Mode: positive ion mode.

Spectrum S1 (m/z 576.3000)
576.299,1000 = C23H42N7O10+ (precursor)
428.213,126 = C18H30N5O7+ loss of C5H12N2O3
363.177,127 = C18H25N3O5+•
331.161,101 = C13H23N4O6+
315.173,63
315.154,70 = C14H23N2O6+
314.171,312
266.124,164 = C11H16N5O3+
259.135,53
249.098,42 = C11H13N4O3+
245.128,73 = C14H17N2O2+
235.119,135 = C11H15N4O2+
226.119,56 = C10H16N3O3+
218.122,46
217.119,396
183.149,39
155.092,66 = C6H11N4O+
126.054,41 = C6H8NO2+
120.080,94 = C8H10N+
110.071,115 = C5H8N3+
101.071,54 = C4H9N2O+
70.064,196 = C4H8N+
Annotation: Tentative composition C23H42N7O10+. This spectrum alone may not be enough to confirm it. RT 62 s.

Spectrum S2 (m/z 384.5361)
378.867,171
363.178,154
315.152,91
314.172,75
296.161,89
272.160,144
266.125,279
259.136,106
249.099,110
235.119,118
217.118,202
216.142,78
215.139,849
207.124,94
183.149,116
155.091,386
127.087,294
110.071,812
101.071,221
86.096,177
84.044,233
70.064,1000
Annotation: Small ions: 127.087 C6H11N2O+, 110.071 C5H8N3+, 101.071 C4H9N2O+, 86.096 C5H12N+, 84.044 C4H6NO+, 70.064 C4H8N+. RT 65 s.

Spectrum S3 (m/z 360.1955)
360.195,748 = C16H30N3O4S+ (precursor)
358.181,47
247.126,86 = C14H19N2S+ loss of C2H11NO4
245.130,47
230.158,112
229.155,1000 = C11H21N2O3+ loss of C5H9NOS
229.101,133 = C10H17N2O2S+ loss of C6H13NO2
227.175,167 = C12H23N2O2+ loss of C4H7NO2S
210.080,42 = C7H16NO4S+ loss of C9H14N2
201.104,84 = C9H17N2OS+ loss of C7H13NO3
199.181,149 = C11H23N2O+ loss of C5H7NO3S
183.149,43
181.098,56 = C9H13N2O2+ loss of C7H17NO2S
129.102,61 = C6H13N2O+
120.080,48 = C8H10N+
116.070,71 = C5H10NO2+
110.071,78 = C5H8N3+
104.052,423 = C4H10NS+
86.096,536 = C5H12N+
84.080,52 = C5H10N+
72.080,70 = C4H10N+
70.065,982 = C4H8N+
Annotation: Likely formula C16H29N3O4S ([M+H]+, ion C16H30N3O4S+). RT 66 s.
Ranked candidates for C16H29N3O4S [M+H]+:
Met-Pro-Leu, CSCCC(N)C(=O)N1CCCC1C(=O)NC(CC(C)C)C(=O)O 20%
Met-Pro-Ile, CCC(C)C(NC(=O)C1CCCN1C(=O)C(N)CCSC)C(=O)O 17%
other 63%

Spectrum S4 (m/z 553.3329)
553.333,939 = C26H45N6O7+ (precursor)
551.293,41
326.205,35
245.113,284
244.129,1000 = C10H18N3O4+
229.156,36
227.103,92
211.144,272 = C11H19N2O2+
210.080,41
203.103,144
197.129,37
183.149,302
169.134,57 = C9H17N2O+
147.076,448 = C5H11N2O3+
136.076,105 = C8H10NO+
130.050,89 = C5H8NO3+
126.054,39
120.080,47 = C8H10N+
110.071,125 = C5H8N3+
86.096,82 = C5H12N+
72.080,57 = C4H10N+
70.064,398 = C4H8N+
Annotation: Tentatively CC(C)CC(N)C(=O)N1CCCC1C(=O)NC(C(=O)N1CCCC1C(=O)NC(CCC(N)=O)C(=O)O)C(C)C or a related isomer (C26H44N6O7, [M+H]+). RT 69 s.
Ranked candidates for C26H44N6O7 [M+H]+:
CC(C)CC(N)C(=O)N1CCCC1C(=O)NC(C(=O)N1CCCC1C(=O)NC(CCC(N)=O)C(=O)O)C(C)C 53%
other 47%

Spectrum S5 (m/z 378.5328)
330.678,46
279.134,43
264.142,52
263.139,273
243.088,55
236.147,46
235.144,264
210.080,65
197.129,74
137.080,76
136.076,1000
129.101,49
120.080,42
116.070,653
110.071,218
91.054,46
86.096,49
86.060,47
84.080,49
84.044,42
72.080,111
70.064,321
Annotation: Small ions: 136.076 C8H10NO+, 116.070 C5H10NO2+, 110.071 C5H8N3+, 72.080 C4H10N+, 70.064 C4H8N+. RT 70 s.

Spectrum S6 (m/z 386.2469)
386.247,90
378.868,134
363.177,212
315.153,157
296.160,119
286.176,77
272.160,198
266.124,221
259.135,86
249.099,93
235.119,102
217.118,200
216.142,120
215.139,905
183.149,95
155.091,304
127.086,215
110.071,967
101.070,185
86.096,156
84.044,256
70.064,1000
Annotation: Ranked ion formulas (unconfirmed): C19H36N3O3S+ (63% of fragment height). Small ions: 127.086 C6H11N2O+, 110.071 C5H8N3+, 101.070 C4H9N2O+, 86.096 C5H12N+, 84.044 C4H6NO+, 70.064 C4H8N+. RT 72 s.

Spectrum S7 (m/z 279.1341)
279.134,87 = C14H19N2O4+ (precursor)
244.130,35
148.095,102
147.091,1000 = C9H11N2+ loss of C5H8O4
130.086,35
121.084,38
120.081,64 = C8H10N+ loss of C6H9NO4
107.049,70 = C7H7O+ loss of C7H12N2O3
86.096,52 = C5H12N+ loss of C9H7NO4
84.080,81 = C5H10N+ loss of C9H9NO4
84.044,51 = C4H6NO+ loss of C10H13NO3
70.065,147 = C4H8N+
Annotation: Likely alpha-ribazole, Cc1cc2ncn(C3OC(CO)C(O)C3O)c2cc1C (C14H18N2O4, [M+H]+). RT 73 s.
Ranked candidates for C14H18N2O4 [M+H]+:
alpha-ribazole, Cc1cc2ncn(C3OC(CO)C(O)C3O)c2cc1C 80%
other 20%

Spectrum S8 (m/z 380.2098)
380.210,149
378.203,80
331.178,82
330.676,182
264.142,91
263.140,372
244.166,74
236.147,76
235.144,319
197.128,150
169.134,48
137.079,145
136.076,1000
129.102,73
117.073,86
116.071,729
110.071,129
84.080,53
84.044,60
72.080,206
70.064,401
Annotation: Small ions: 136.076 C8H10NO+, 116.071 C5H10NO2+, 84.080 C5H10N+, 84.044 C4H6NO+, 72.080 C4H10N+, 70.064 C4H8N+. RT 77 s.

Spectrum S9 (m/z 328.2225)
328.223,679 = C16H30N3O4+ (precursor)
271.171,29
230.158,117
229.155,1000 = C11H21N2O3+ loss of C5H9NO
215.139,237 = C10H19N2O3+ loss of C6H11NO
213.161,65
211.145,55
197.129,153 = C10H17N2O2+ loss of C6H13NO2
185.166,76
183.149,55
169.134,100 = C9H17N2O+ loss of C7H13NO3
129.102,32
116.070,125 = C5H10NO2+
98.060,28
86.096,131 = C5H12N+
84.081,29
72.080,90 = C4H10N+
71.068,30
70.065,698 = C4H8N+
Annotation: Tentatively Diprotin B, CC(C)CC(NC(=O)C1CCCN1C(=O)C(N)C(C)C)C(=O)O or a related isomer (C16H29N3O4, [M+H]+). RT 78 s.
Ranked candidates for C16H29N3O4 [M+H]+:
Diprotin B, CC(C)CC(NC(=O)C1CCCN1C(=O)C(N)C(C)C)C(=O)O 30%
CCC(C)C(NC(=O)C1CCCN1C(=O)C(N)C(C)C)C(=O)O 11%
other 59%

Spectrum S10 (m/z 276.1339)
276.134,27 = C14H18N3O3+ (precursor)
260.111,79
259.108,510 = C14H15N2O3+ loss of NH3
244.130,21
232.116,28
231.113,227 = C13H15N2O2+ loss of CH3NO
211.144,23
186.091,45 = C12H12NO+ loss of C2H6N2O2
147.092,248 = C9H11N2+ loss of C5H7NO3
130.049,24
121.084,91
120.081,1000 = C8H10N+ loss of C6H8N2O3
103.053,32
91.054,28
86.096,36
84.044,257 = C4H6NO+ loss of C10H12N2O2
70.064,78 = C4H8N+
Annotation: [M+H]+ of C14H17N3O3; probably Cyclo(S-Phe-S-Gln), NC(=O)CCC1NC(=O)C(Cc2ccccc2)NC1=O or a near isomer. RT 84 s.
Ranked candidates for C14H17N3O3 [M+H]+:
Cyclo(S-Phe-S-Gln), NC(=O)CCC1NC(=O)C(Cc2ccccc2)NC1=O 70%
other 30%

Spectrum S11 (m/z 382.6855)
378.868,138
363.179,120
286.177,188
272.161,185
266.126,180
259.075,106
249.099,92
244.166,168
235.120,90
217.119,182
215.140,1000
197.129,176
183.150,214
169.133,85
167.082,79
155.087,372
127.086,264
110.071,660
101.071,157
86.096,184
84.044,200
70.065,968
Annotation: Small ions: 169.133 C9H17N2O+, 127.086 C6H11N2O+, 110.071 C5H8N3+, 101.071 C4H9N2O+, 86.096 C5H12N+, 84.044 C4H6NO+, 70.065 C4H8N+. RT 90 s.

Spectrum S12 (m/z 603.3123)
603.314,1000 = C29H43N6O8+ (precursor)
261.124,80
245.133,119
244.130,990
233.129,146
227.102,93
197.129,282 = C10H17N2O2+
169.134,272 = C9H17N2O+
147.077,331 = C5H11N2O3+
136.076,178 = C8H10NO+
130.051,69
72.080,49 = C4H10N+
70.065,337 = C4H8N+
Annotation: [M+H]+ of C29H42N6O8; probably CC(C)C(N)C(=O)N1CCCC1C(=O)NC(Cc1ccc(O)cc1)C(=O)N1CCCC1C(=O)NC(CCC(N)=O)C(=O)O or a near isomer. RT 91 s.
Ranked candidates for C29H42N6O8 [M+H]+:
CC(C)C(N)C(=O)N1CCCC1C(=O)NC(Cc1ccc(O)cc1)C(=O)N1CCCC1C(=O)NC(CCC(N)=O)C(=O)O 79%
other 21%

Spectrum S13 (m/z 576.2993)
576.298,1000 = C28H42N5O8+ (precursor)
429.217,39
428.214,176 = C18H30N5O7+ loss of C10H12O
363.178,127
331.160,142 = C13H23N4O6+
315.154,75 = C14H23N2O6+
314.171,315 = C14H24N3O5+
266.125,169 = C11H16N5O3+
259.135,54 = C19H17N+•
245.128,88 = C14H17N2O2+
235.118,145 = C11H15N4O2+
226.118,78 = C10H16N3O3+
218.123,55
217.119,447
195.113,43 = C10H15N2O2+
183.149,43
155.093,63 = C6H11N4O+
126.055,50 = C6H8NO2+
120.080,133 = C8H10N+
110.071,121 = C5H8N3+
101.070,64 = C4H9N2O+
70.064,246 = C4H8N+
Annotation: Tentative composition C28H42N5O8+. A better scan would help confirm this. RT 93 s.

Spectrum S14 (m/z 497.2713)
497.273,312 = C22H37N6O7+ (precursor)
231.117,86
230.113,1000 = C9H16N3O4+
213.087,89
155.081,292 = C7H11N2O2+
133.061,56 = C4H9N2O3+
127.087,374 = C6H11N2O+
110.071,55 = C5H8N3+
70.064,408 = C4H8N+
Annotation: Tentatively CCC(C)C(NC(=O)C1CCCN1C(=O)CN)C(=O)N1CCCC1C(=O)NC(CC(N)=O)C(=O)O or a related isomer (C22H36N6O7, [M+H]+). RT 96 s.
Ranked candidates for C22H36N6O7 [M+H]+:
CCC(C)C(NC(=O)C1CCCN1C(=O)CN)C(=O)N1CCCC1C(=O)NC(CC(N)=O)C(=O)O 20%
CC(C)CC(NC(=O)C1CCCN1C(=O)CN)C(=O)N1CCCC1C(=O)NC(CC(N)=O)C(=O)O (in silico) 6%
other 74%

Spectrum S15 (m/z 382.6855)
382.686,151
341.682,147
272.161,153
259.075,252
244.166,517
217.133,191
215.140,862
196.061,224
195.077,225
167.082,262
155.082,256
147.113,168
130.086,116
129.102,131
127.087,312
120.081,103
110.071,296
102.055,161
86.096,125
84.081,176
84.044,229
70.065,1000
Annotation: Small ions: 147.113 C6H15N2O2+, 130.086 C6H12NO2+, 129.102 C6H13N2O+, 127.087 C6H11N2O+, 120.081 C8H10N+, 102.055 C4H8NO2+, 86.096 C5H12N+, 84.081 C5H10N+, 84.044 C4H6NO+, 70.065 C4H8N+. RT 116 s.

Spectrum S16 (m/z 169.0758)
169.076,1000 = C11H9N2+ (precursor)
167.118,27
142.065,40 = C10H8N+ loss of HCN
115.054,193 = C9H7+ loss of C2H2N2
Annotation: [M+H]+ of C11H8N2; best candidate, uncertain: Norharman, c1ccc2c(c1)[nH]c1cnccc12. RT 135 s.
Ranked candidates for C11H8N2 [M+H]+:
Norharman, c1ccc2c(c1)[nH]c1cnccc12 55%
5-Carboline, c1ccc2c(c1)[nH]c1ccncc12 4%
other 41%

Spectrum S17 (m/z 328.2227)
328.223,541 = C16H30N3O4+ (precursor)
230.158,113
229.154,1000 = C11H21N2O3+ loss of C5H9NO
215.139,103 = C10H19N2O3+ loss of C6H11NO
197.128,173 = C10H17N2O2+ loss of C6H13NO2
183.149,25
169.133,78 = C9H17N2O+ loss of C7H13NO3
98.060,32
86.096,33
72.080,108 = C4H10N+
71.067,35
70.064,706 = C4H8N+
Annotation: Tentatively Diprotin B, CC(C)CC(NC(=O)C1CCCN1C(=O)C(N)C(C)C)C(=O)O or a related isomer (C16H29N3O4, [M+H]+). RT 138 s.
Ranked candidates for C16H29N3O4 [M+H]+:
Diprotin B, CC(C)CC(NC(=O)C1CCCN1C(=O)C(N)C(C)C)C(=O)O 30%
CCC(C)C(NC(=O)C1CCCN1C(=O)C(N)C(C)C)C(=O)O 11%
other 59%

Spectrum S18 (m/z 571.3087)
571.308,185 = C25H43N6O9+ (precursor)
342.203,29
329.181,46
243.134,69
231.117,97
230.114,1000 = C9H16N3O4+
226.119,24
216.143,36
215.139,350 = C10H19N2O3+
213.087,78
197.130,46
133.061,51 = C4H9N2O3+
102.055,23
86.096,40 = C5H12N+
72.080,37
70.065,160 = C4H8N+
Annotation: Tentatively CCC(C)C(NC(=O)C(N)CCC(=O)O)C(=O)NC(C(=O)N1CCCC1C(=O)NC(CC(N)=O)C(=O)O)C(C)C or a related isomer (C25H42N6O9, [M+H]+). A better scan would help confirm this. RT 141 s.
Ranked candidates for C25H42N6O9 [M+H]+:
CCC(C)C(NC(=O)C(N)CCC(=O)O)C(=O)NC(C(=O)N1CCCC1C(=O)NC(CC(N)=O)C(=O)O)C(C)C 35%
other 65%

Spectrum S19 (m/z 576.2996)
576.298,1000 = C23H42N7O10+ (precursor)
428.213,232 = C18H30N5O7+ loss of C5H12N2O3
363.178,102
331.161,200 = C13H23N4O6+
315.156,60 = C15H19N6O2+
314.171,281
266.124,127 = C11H16N5O3+
245.129,156 = C14H17N2O2+
235.118,130 = C11H15N4O2+
226.118,129 = C10H16N3O3+
223.155,54 = C11H19N4O+
218.136,53
217.125,516
211.145,55
195.112,51 = C10H15N2O2+
183.150,71
155.093,75 = C6H11N4O+
126.055,63 = C6H8NO2+
120.080,193 = C8H10N+
110.071,145 = C5H8N3+
101.071,60 = C4H9N2O+
70.065,314 = C4H8N+
Annotation: Tentative composition C23H42N7O10+. This spectrum alone may not be enough to confirm it. RT 145 s.

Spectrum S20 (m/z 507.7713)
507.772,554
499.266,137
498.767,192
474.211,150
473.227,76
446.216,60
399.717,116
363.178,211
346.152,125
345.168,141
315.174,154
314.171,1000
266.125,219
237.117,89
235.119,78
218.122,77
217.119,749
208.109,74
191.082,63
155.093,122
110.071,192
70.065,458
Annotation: Small ions: 70.065 C4H8N+. RT 150 s.

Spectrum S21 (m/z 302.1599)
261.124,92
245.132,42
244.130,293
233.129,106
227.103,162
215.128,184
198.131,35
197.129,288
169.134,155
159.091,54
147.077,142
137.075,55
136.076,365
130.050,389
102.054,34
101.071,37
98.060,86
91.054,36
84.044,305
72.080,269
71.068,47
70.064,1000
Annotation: Small ions: 169.134 C9H17N2O+, 159.091 C10H11N2+, 136.076 C8H10NO+, 130.050 C5H8NO3+, 98.060 C5H8NO+, 84.044 C4H6NO+, 72.080 C4H10N+, 70.064 C4H8N+. RT 150 s.

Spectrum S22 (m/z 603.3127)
603.314,1000 = C29H43N6O8+ (precursor)
407.193,46
342.182,19
261.124,51 = C14H17N2O3+
245.133,91
244.130,818 = C10H18N3O4+
233.129,99 = C13H17N2O2+
227.103,66
198.130,24
197.129,168 = C10H17N2O2+
169.134,169 = C9H17N2O+
147.076,251 = C5H11N2O3+
136.076,123 = C8H10NO+
130.050,43 = C5H8NO3+
126.055,20
98.060,18
72.080,17
70.065,190 = C4H8N+
Annotation: [M+H]+ of C29H42N6O8; probably CC(C)C(N)C(=O)N1CCCC1C(=O)NC(Cc1ccc(O)cc1)C(=O)N1CCCC1C(=O)NC(CCC(N)=O)C(=O)O or a near isomer. RT 150 s.
Ranked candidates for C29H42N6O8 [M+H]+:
CC(C)C(N)C(=O)N1CCCC1C(=O)NC(Cc1ccc(O)cc1)C(=O)N1CCCC1C(=O)NC(CCC(N)=O)C(=O)O 79%
other 21%

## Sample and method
Organism: Burkholderia
Instrument: impact
Extract: solid-phase extraction
Time: 24 h
Medium: LB
Strain: Burkholderia ambifaria H14274
Title: Burkholderia trimethoprim LB
MassIVE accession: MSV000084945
